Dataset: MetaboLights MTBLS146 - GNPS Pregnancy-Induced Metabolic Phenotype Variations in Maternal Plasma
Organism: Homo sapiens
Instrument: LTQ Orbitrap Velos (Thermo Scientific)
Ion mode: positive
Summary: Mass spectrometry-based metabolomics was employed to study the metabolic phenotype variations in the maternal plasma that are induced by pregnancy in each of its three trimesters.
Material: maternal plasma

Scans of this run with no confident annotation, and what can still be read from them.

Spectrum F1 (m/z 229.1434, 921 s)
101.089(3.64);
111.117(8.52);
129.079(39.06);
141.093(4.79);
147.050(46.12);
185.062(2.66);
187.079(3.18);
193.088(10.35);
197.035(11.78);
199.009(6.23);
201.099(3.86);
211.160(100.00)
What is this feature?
Ion formula probably C12H21O4+. This scan alone may not settle the call. Some main peaks are unassigned, so the spectrum may be mixed.

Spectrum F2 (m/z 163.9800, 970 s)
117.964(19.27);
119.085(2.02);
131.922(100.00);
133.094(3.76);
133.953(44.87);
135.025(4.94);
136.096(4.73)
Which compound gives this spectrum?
Reads as inorganic or metal-containing ion.

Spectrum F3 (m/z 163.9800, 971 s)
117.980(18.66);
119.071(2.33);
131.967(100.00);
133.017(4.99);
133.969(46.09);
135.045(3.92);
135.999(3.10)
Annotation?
Reads as inorganic or metal-containing ion. This scan alone may not settle the call.

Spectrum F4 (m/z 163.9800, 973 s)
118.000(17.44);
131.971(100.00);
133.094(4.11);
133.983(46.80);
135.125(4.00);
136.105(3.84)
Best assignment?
Reads as inorganic or metal-containing ion. This scan alone may not settle the call.

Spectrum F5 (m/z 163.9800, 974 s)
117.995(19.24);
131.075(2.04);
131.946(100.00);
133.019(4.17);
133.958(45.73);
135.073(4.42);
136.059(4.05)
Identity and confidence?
Reads as inorganic or metal-containing ion. This scan alone may not settle the call.

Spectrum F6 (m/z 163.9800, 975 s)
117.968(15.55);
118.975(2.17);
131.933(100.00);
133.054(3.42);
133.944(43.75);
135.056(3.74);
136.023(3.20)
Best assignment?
Reads as inorganic or metal-containing ion.

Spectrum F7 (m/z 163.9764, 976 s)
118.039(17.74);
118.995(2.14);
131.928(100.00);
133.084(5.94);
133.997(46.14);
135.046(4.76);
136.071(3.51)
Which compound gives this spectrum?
Reads as inorganic or metal-containing ion. This scan alone may not settle the call.

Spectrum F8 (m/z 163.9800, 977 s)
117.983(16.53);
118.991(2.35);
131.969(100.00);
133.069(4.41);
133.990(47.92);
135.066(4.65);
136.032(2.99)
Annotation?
Reads as inorganic or metal-containing ion. This scan alone may not settle the call.

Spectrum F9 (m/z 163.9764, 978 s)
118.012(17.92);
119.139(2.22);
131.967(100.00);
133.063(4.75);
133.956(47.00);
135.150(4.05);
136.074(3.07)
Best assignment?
Reads as inorganic or metal-containing ion. This scan alone may not settle the call.

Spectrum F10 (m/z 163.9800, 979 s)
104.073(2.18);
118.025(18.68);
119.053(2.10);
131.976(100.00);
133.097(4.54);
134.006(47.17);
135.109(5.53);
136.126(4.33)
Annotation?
Reads as inorganic or metal-containing ion. This scan alone may not settle the call.

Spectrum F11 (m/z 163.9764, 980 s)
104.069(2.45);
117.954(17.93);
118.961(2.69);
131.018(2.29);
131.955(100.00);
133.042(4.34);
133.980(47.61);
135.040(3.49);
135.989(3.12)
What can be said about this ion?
Reads as inorganic or metal-containing ion. This scan alone may not settle the call.

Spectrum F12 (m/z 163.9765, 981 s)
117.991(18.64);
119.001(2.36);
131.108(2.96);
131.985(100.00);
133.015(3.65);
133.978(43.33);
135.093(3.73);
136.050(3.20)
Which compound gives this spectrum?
Reads as nickel adduct ion (NiC7H6O+). This scan alone may not settle the call.

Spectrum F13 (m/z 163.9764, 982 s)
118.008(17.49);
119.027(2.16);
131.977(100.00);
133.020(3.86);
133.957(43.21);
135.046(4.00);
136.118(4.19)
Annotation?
Reads as nickel adduct ion (NiC7H6O+). This scan alone may not settle the call.

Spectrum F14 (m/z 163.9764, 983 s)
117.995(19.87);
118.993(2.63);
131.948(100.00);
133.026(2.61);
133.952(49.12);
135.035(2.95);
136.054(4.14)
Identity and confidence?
Reads as inorganic or metal-containing ion.

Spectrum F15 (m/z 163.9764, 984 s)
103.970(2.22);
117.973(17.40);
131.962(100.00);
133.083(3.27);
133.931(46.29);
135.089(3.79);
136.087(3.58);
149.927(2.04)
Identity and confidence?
Reads as iron adduct ion (FeC3H8O4+). This scan alone may not settle the call.
